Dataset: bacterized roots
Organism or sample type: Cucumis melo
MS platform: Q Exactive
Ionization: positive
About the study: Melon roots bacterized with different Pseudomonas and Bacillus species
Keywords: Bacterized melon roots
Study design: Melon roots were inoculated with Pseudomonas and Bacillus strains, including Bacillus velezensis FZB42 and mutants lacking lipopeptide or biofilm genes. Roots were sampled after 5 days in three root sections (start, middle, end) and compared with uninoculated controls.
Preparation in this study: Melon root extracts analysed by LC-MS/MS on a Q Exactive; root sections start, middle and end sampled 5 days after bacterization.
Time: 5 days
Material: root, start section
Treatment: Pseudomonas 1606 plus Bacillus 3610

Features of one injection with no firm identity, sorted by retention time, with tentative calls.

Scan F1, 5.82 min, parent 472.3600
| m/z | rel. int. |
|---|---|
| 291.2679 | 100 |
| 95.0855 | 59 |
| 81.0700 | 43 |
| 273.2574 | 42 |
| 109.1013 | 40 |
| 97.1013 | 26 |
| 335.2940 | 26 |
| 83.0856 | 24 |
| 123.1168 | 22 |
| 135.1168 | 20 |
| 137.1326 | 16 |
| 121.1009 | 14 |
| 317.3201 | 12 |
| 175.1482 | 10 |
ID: Low-mass fragments fit 137.1326 C10H17+, 135.1168 C10H15+, 123.1168 C9H15+, 109.1013 C8H13+, 97.1013 C7H13+, 95.0855 C7H11+, 83.0856 C6H11+, 81.0700 C6H9+. Candidate ion formulas, none certain: C33H46NO+, score 0.17.

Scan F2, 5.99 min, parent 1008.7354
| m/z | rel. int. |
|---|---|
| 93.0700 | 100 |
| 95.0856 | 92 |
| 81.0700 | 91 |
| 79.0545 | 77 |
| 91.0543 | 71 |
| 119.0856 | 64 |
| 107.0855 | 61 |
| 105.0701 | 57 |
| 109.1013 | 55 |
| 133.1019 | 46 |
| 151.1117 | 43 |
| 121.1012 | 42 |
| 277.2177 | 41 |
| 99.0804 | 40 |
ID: Low-mass fragments fit 151.1117 C10H15O+, 133.1019 C10H13+, 119.0856 C9H11+, 109.1013 C8H13+, 107.0855 C8H11+, 105.0701 C8H9+, 99.0804 C6H11O+, 95.0856 C7H11+, 93.0700 C7H9+, 91.0543 C7H7+, 81.0700 C6H9+, 79.0545 C6H7+.

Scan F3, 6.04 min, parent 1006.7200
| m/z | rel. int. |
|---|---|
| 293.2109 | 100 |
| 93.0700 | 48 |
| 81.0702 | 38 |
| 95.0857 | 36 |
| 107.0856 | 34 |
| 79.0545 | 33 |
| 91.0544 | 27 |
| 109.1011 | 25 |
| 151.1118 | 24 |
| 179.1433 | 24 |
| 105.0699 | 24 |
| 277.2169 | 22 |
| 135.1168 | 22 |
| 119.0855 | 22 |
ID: Low-mass fragments fit 151.1118 C10H15O+, 135.1168 C10H15+, 119.0855 C9H11+, 109.1011 C8H13+, 107.0856 C8H11+, 105.0699 C8H9+, 95.0857 C7H11+, 93.0700 C7H9+, 91.0544 C7H7+, 81.0702 C6H9+, 79.0545 C6H7+.

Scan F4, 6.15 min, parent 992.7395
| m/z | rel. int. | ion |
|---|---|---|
| 81.0701 | 100 | C6H9+ |
| 93.0700 | 95 | C7H9+ |
| 95.0857 | 88 | C7H11+ |
| 79.0545 | 80 | C6H7+ |
| 109.1013 | 65 | C8H13+ |
| 91.0543 | 65 | C7H7+ |
| 105.0702 | 61 | C8H9+ |
| 107.0857 | 54 | C8H11+ |
| 119.0855 | 42 | C9H11+ |
| 131.0858 | 40 | C10H11+ |
| 133.1011 | 39 | C10H13+ |
| 121.1015 | 38 |  |
| 161.1320 | 37 | C12H17+ |
| 135.1168 | 36 | C10H15+ |
ID: Ion C57H102NO12+, likely [M+NH4]+ of C57H98O12; structure open. Likely class: Glycerolipids. Confidence 0.86.

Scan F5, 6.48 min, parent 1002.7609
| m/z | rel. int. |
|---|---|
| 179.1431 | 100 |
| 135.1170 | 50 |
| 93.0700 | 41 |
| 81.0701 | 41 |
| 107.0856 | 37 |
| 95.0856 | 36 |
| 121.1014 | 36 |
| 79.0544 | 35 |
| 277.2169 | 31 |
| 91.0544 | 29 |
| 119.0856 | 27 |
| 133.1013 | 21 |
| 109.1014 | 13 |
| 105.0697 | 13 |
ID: Low-mass fragments fit 135.1170 C10H15+, 133.1013 C10H13+, 119.0856 C9H11+, 109.1014 C8H13+, 107.0856 C8H11+, 105.0697 C8H9+, 95.0856 C7H11+, 93.0700 C7H9+, 91.0544 C7H7+, 81.0701 C6H9+, 79.0544 C6H7+.

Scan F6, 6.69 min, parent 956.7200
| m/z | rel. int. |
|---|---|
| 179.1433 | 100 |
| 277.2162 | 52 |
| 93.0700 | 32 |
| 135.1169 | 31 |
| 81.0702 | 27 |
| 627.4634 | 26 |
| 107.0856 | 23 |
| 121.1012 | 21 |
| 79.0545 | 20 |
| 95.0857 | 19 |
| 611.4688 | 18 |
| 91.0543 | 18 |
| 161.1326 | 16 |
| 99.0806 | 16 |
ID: Low-mass fragments fit 161.1326 C12H17+, 135.1169 C10H15+, 107.0856 C8H11+, 99.0806 C6H11O+, 95.0857 C7H11+, 93.0700 C7H9+, 91.0543 C7H7+, 81.0702 C6H9+, 79.0545 C6H7+.

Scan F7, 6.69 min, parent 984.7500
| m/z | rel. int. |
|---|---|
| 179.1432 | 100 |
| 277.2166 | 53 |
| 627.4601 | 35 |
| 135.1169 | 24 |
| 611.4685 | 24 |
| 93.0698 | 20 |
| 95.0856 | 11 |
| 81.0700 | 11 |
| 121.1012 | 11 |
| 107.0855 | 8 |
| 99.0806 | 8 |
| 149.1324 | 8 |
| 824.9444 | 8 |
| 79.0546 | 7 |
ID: Low-mass fragments fit 149.1324 C11H17+, 135.1169 C10H15+, 107.0855 C8H11+, 99.0806 C6H11O+, 95.0856 C7H11+, 93.0698 C7H9+, 81.0700 C6H9+, 79.0546 C6H7+.

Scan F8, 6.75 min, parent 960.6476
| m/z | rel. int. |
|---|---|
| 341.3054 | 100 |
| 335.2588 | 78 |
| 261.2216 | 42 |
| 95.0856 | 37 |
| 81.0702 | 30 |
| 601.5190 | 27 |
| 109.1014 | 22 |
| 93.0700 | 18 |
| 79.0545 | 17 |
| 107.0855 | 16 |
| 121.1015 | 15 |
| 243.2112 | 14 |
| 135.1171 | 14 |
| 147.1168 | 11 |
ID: Low-mass fragments fit 147.1168 C11H15+, 135.1171 C10H15+, 109.1014 C8H13+, 107.0855 C8H11+, 95.0856 C7H11+, 93.0700 C7H9+, 81.0702 C6H9+, 79.0545 C6H7+.

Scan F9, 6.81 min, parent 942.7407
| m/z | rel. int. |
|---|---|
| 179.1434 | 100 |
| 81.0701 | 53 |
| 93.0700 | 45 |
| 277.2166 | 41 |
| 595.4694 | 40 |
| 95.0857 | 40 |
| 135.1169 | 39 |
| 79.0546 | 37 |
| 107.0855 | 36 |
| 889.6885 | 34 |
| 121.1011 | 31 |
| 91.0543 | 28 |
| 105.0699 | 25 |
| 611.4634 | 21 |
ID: Low-mass fragments fit 135.1169 C10H15+, 107.0855 C8H11+, 105.0699 C8H9+, 95.0857 C7H11+, 93.0700 C7H9+, 91.0543 C7H7+, 81.0701 C6H9+, 79.0546 C6H7+.

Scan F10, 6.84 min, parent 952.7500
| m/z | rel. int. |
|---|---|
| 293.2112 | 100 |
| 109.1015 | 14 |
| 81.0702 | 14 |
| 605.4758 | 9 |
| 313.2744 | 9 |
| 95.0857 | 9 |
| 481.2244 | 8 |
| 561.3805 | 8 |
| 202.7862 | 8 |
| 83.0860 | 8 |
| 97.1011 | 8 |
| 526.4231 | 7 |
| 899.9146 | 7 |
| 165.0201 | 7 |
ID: Low-mass fragments fit 109.1015 C8H13+, 97.1011 C7H13+, 95.0857 C7H11+, 83.0860 C6H11+, 81.0702 C6H9+.

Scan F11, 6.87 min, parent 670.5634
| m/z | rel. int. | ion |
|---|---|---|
| 341.3054 | 100 | C21H41O3+ |
| 535.4353 | 69 |  |
| 95.0856 | 66 | C7H11+ |
| 81.0702 | 44 | C6H9+ |
| 93.0701 | 28 | C7H9+ |
| 261.2215 | 27 | C18H29O+ |
| 335.2576 | 27 | C21H35O3+ |
| 85.1014 | 25 | C6H13+ |
| 79.0546 | 25 | C6H7+ |
| 109.1012 | 24 | C8H13+ |
| 121.1010 | 22 |  |
| 107.0852 | 19 | C8H11+ |
| 83.0857 | 14 | C6H11+ |
| 97.1012 | 13 | C7H13+ |
ID: Ion formula probably C39H76NO7+.

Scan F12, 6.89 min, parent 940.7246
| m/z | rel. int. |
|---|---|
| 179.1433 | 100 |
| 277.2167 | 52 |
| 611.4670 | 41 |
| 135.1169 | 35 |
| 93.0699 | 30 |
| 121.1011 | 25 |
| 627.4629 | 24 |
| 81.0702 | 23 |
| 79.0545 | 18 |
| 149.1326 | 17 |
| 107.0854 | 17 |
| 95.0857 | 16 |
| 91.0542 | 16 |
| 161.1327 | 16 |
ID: Low-mass fragments fit 161.1327 C12H17+, 149.1326 C11H17+, 135.1169 C10H15+, 107.0854 C8H11+, 95.0857 C7H11+, 93.0699 C7H9+, 91.0542 C7H7+, 81.0702 C6H9+, 79.0545 C6H7+.

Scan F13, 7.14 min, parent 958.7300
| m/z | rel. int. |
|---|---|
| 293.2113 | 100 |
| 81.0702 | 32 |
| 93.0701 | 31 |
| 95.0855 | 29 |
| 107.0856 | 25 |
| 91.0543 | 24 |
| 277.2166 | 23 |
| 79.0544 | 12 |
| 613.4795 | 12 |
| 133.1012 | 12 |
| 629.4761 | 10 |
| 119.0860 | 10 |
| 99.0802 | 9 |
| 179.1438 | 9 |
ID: Low-mass fragments fit 133.1012 C10H13+, 119.0860 C9H11+, 107.0856 C8H11+, 95.0855 C7H11+, 93.0701 C7H9+, 91.0543 C7H7+, 81.0702 C6H9+, 79.0544 C6H7+.

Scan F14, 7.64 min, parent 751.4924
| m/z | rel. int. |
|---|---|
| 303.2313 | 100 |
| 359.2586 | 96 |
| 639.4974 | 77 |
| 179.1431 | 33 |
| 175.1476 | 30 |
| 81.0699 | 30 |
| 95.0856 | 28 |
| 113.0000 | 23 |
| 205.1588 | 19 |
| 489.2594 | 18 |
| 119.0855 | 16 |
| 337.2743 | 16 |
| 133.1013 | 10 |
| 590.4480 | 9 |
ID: Low-mass fragments fit 133.1013 C10H13+, 119.0855 C9H11+, 95.0856 C7H11+, 81.0699 C6H9+.

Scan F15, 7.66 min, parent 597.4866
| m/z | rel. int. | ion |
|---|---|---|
| 597.4884 | 100 | C39H65O4+ precursor |
| 81.0701 | 62 | C6H9+ |
| 95.0857 | 47 | C7H11+ |
| 93.0700 | 41 | C7H9+ |
| 107.0857 | 30 | C8H11+ |
| 79.0545 | 28 | C6H7+ |
| 109.1014 | 26 | C8H13+ |
| 121.1011 | 24 |  |
| 135.1170 | 23 | C10H15+ |
| 91.0544 | 21 | C7H7+ |
| 119.0859 | 8 | C9H11+ |
| 123.1166 | 8 | C9H15+ |
| 147.1168 | 7 | C11H15+ |
| 133.1013 | 7 | C10H13+ |
ID: Ion formula probably C39H65O4+.

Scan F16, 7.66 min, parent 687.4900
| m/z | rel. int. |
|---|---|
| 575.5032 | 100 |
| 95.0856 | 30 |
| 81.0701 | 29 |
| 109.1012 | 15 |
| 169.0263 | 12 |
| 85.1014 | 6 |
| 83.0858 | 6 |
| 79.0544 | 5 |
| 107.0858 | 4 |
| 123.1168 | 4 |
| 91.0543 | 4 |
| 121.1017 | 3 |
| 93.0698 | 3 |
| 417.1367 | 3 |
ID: Low-mass fragments fit 109.1012 C8H13+, 95.0856 C7H11+, 85.1014 C6H13+, 83.0858 C6H11+, 81.0701 C6H9+, 79.0544 C6H7+.
